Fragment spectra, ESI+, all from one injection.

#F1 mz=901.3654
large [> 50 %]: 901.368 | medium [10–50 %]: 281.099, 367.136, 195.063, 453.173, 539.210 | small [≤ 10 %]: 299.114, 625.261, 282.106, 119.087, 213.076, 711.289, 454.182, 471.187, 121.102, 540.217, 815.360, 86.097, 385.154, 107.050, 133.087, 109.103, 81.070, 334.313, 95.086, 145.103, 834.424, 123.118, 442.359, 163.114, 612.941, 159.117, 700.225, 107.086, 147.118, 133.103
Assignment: [M+Na]+ of C40H62O21, probably CC(O)CC(=O)OC(C)CC(=O)OC(C)CC(=O)OC(C)CC(=O)OC(C)CC(=O)OC(C)CC(=O)OC(C)CC(=O)OC(C)CC(=O)OC(C)CC(=O)OC(C)CC(=O)O. Likely class: Carboxylic acids and derivatives. Elutes at 299 s.
Chance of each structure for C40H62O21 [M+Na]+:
  74% CC(O)CC(=O)OC(C)CC(=O)OC(C)CC(=O)OC(C)CC(=O)OC(C)CC(=O)OC(C)CC(=O)OC(C)CC(=O)OC(C)CC(=O)OC(C)CC(=O)OC(C)CC(=O)O
  26% not listed
Peak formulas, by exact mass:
  m/z 81.070 C6H9+
  m/z 95.086 C7H11+
  m/z 107.086 C8H11+
  m/z 123.118 C9H15+
  m/z 133.087 C6H13O3+ (piece *C(C)OC(=O)CC(C)O)
  m/z 147.118 C11H15+
  m/z 159.117 C12H15+
  m/z 195.063 C8H12NaO4+
  m/z 213.076 C10H13O5+
  m/z 281.099 C12H18NaO6+
  m/z 299.114 C14H19O7+
  m/z 367.136 C16H24NaO8+
  m/z 453.173 C20H30NaO10+
  m/z 471.187 C22H31O11+
  m/z 901.368 C40H62NaO21+ (precursor)

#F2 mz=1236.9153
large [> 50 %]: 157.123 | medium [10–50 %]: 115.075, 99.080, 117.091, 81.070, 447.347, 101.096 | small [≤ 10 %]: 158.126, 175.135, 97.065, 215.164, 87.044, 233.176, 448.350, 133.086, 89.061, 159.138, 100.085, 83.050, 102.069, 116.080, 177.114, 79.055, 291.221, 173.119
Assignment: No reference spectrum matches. No formula scored well. Low-mass fragments fit 157.123 C9H17O2+, 117.091 C6H13O2+, 115.075 C6H11O2+, 101.096 C6H13O+, 97.065 C6H9O+, 87.044 C4H7O2+, 81.070 C6H9+. Elutes at 371 s.

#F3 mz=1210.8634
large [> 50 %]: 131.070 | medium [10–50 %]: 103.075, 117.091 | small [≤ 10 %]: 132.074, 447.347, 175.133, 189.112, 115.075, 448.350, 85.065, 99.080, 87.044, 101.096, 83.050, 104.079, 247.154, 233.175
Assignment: Tentative composition C60H124NO22+. Another ion of the same compound would help confirm this. Elutes at 340 s.
Peak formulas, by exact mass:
  m/z 103.075 C5H11O2+
  m/z 115.075 C6H11O2+
  m/z 117.091 C6H13O2+
  m/z 131.070 C6H11O3+
  m/z 175.133 C9H19O3+
  m/z 189.112 C9H17O4+
  m/z 447.347 C28H47O4+

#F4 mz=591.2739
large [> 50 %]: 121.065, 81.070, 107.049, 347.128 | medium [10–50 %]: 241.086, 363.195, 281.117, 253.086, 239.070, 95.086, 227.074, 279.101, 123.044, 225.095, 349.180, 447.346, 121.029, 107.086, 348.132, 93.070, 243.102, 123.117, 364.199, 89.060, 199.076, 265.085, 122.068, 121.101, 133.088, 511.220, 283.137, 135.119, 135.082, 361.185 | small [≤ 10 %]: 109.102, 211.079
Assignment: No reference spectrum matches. No formula scored well. Low-mass fragments fit 123.117 C9H15+, 123.044 C7H7O2+, 121.101 C9H13+, 107.086 C8H11+, 107.049 C7H7O+, 95.086 C7H11+, 93.070 C7H9+, 89.060 C4H9O2+, 81.070 C6H9+. Elutes at 297 s.

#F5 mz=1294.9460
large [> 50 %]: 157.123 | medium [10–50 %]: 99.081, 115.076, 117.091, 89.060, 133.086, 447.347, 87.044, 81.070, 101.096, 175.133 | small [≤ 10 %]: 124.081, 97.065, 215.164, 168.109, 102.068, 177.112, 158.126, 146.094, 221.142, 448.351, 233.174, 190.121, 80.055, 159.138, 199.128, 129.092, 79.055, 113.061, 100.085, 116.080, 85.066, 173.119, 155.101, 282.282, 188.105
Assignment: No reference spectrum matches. No formula scored well. Low-mass fragments fit 157.123 C9H17O2+, 133.086 C6H13O3+, 117.091 C6H13O2+, 115.076 C6H11O2+, 101.096 C6H13O+, 99.081 C6H11O+, 89.060 C4H9O2+, 87.044 C4H7O2+, 81.070 C6H9+. Elutes at 379 s.

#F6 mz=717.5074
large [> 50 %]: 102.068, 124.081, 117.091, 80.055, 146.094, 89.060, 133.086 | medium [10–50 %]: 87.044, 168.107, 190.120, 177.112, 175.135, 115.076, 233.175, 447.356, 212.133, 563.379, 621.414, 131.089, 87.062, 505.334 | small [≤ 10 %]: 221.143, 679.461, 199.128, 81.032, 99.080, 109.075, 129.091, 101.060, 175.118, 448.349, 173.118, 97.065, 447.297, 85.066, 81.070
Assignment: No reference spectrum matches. No formula scored well. Low-mass fragments fit 173.118 C9H17O3+, 133.086 C6H13O3+, 129.091 C7H13O2+, 115.076 C6H11O2+, 109.075 C6H9N2+, 101.060 C5H9O2+, 97.065 C6H9O+, 89.060 C4H9O2+, 87.044 C4H7O2+, 81.070 C6H9+. Elutes at 412 s.

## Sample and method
Species: Zea mays
Acquired on: Q-Exactive
Study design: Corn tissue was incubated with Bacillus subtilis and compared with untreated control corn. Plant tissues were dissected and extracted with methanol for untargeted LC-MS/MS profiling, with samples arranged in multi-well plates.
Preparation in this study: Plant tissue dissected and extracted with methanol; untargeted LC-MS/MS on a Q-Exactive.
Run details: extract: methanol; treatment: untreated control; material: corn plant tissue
Title: Corn-Bacillus Interaction V
Accession: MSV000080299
